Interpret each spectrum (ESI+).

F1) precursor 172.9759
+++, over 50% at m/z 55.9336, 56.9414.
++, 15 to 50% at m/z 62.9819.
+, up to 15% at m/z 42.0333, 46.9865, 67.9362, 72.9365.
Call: Likely inorganic or metal-containing ion. Confidence 0.80. Eluted at 0.8 min.

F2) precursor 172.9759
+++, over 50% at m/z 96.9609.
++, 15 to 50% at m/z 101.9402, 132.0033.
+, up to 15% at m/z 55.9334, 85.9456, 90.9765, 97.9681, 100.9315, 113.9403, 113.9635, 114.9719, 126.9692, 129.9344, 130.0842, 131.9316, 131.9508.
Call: Likely inorganic or metal-containing ion. Confidence 0.80. Eluted at 0.9 min.

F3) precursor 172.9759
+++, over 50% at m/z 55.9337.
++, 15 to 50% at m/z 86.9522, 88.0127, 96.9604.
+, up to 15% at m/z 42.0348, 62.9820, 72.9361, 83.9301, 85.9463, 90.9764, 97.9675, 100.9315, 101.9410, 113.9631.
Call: Likely inorganic or metal-containing ion. Confidence 0.80. Eluted at 0.9 min.

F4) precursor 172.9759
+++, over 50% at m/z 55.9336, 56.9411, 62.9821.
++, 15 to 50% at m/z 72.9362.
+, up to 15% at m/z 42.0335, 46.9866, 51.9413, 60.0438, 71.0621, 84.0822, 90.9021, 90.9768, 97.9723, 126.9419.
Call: Likely inorganic or metal-containing ion. Confidence 0.80. Eluted at 0.9 min.

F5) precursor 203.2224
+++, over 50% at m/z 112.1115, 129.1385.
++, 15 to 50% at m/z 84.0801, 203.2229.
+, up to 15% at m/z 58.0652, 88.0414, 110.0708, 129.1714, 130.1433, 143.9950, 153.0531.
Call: Likely formula C10H26N4 ([M+H]+, ion C10H27N4+). Likely class: Organonitrogen compounds. Confidence 0.99. Eluted at 0.9 min.
Chance of each structure for C10H26N4 [M+H]+: Spermine, NCCCNCCCCNCCCN: 0.30; none of these: 0.70

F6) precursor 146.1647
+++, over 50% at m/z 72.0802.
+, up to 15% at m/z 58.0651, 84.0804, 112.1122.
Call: Peaks explained: 72.0802 C4H10N+, 58.0651 C3H8N+. Likely spermidine, NCCCCNCCCN (C7H19N3, [M+H]+). Likely class: Organonitrogen compounds. Confidence 0.90. Eluted at 0.9 min.
Chance of each structure for C7H19N3 [M+H]+: spermidine, NCCCCNCCCN: 0.90; none of these: 0.10

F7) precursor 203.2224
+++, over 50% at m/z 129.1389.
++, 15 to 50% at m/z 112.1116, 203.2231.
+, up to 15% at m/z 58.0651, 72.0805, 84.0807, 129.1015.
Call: Main product ions: 129.1389 C7H17N2+, 84.0807 C5H10N+. Likely formula C10H26N4 ([M+H]+, ion C10H27N4+). Likely class: Organonitrogen compounds. Confidence 0.99. Eluted at 0.9 min.
Chance of each structure for C10H26N4 [M+H]+: Spermine, NCCCNCCCCNCCCN: 0.30; none of these: 0.70

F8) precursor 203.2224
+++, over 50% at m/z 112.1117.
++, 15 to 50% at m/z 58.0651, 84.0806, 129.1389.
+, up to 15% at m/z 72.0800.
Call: Fragments: 129.1389 C7H17N2+, 84.0806 C5H10N+, 72.0800 C4H10N+, 58.0651 C3H8N+. The ion is C10H27N4+. Much of the strong signal is not assigned to this ion. Eluted at 0.9 min.

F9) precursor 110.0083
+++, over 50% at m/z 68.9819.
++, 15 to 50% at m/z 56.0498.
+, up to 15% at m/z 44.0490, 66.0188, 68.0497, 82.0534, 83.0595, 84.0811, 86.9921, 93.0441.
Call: Likely inorganic or metal-containing ion. This scan alone may not settle the call. Confidence 0.78. Eluted at 0.9 min.

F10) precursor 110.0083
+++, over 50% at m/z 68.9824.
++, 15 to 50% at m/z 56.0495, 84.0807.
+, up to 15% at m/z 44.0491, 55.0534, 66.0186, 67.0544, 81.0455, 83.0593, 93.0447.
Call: Likely inorganic or metal-containing ion. This scan alone may not settle the call. Confidence 0.78. Eluted at 1.0 min.

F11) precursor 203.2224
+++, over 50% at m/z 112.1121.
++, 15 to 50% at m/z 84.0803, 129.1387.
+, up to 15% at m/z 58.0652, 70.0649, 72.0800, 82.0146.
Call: Fragments: 129.1387 C7H17N2+, 84.0803 C5H10N+, 58.0652 C3H8N+. The ion is C10H27N4+. Much of the strong signal is not assigned to this ion. Eluted at 1.0 min.

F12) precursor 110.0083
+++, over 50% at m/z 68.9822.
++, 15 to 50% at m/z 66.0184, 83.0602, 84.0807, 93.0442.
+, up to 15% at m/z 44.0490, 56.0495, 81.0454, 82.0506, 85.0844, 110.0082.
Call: Likely inorganic or metal-containing ion. This scan alone may not settle the call. Confidence 0.78. Eluted at 1.0 min.

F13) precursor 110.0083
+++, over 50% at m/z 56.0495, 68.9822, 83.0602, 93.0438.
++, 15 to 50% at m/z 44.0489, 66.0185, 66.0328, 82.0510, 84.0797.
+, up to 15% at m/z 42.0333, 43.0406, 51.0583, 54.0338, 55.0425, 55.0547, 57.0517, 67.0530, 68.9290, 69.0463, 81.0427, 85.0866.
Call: Likely inorganic or metal-containing ion. This scan alone may not settle the call. Confidence 0.78. Eluted at 1.0 min.

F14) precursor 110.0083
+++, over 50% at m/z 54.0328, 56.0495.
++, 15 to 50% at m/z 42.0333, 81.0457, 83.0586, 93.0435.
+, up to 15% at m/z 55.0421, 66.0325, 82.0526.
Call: Likely inorganic or metal-containing ion. This scan alone may not settle the call. Confidence 0.67. Eluted at 1.0 min.

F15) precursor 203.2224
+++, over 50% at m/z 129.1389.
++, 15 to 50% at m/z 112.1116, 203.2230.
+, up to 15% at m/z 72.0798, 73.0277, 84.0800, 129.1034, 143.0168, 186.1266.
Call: Assigned ions: 129.1389 C7H17N2+, 84.0800 C5H10N+. Likely formula C10H26N4 ([M+H]+, ion C10H27N4+). Likely class: Organonitrogen compounds. Confidence 0.98. Eluted at 1.0 min.
Chance of each structure for C10H26N4 [M+H]+: Spermine, NCCCNCCCCNCCCN: 0.30; none of these: 0.70

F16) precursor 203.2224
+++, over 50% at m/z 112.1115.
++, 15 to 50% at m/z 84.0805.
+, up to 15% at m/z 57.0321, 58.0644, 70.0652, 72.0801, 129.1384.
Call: Fragments: 129.1384 C7H17N2+, 84.0805 C5H10N+, 72.0801 C4H10N+, 58.0644 C3H8N+. The ion is C10H27N4+. Much of the strong signal is not assigned to this ion. Eluted at 1.0 min.

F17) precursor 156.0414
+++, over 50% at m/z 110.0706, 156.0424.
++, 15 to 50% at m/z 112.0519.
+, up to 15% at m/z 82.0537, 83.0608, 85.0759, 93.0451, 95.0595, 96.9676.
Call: The ion is C3H11NO4P+. This scan alone may not settle the call. Eluted at 1.0 min.

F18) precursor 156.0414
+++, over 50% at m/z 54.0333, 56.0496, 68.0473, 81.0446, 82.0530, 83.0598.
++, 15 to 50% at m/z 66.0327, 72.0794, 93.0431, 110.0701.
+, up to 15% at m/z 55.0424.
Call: Best ion formula, uncertain: C3H11NO4P+. This scan alone may not settle the call. Eluted at 1.0 min.

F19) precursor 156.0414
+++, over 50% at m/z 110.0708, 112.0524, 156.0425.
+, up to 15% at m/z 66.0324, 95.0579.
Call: The ion is C3H11NO4P+. This scan alone may not settle the call. Eluted at 1.1 min.

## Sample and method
Source: Penicillium atrosanguineum
MS platform: 6545 Q-TOF LC/MS
Preparation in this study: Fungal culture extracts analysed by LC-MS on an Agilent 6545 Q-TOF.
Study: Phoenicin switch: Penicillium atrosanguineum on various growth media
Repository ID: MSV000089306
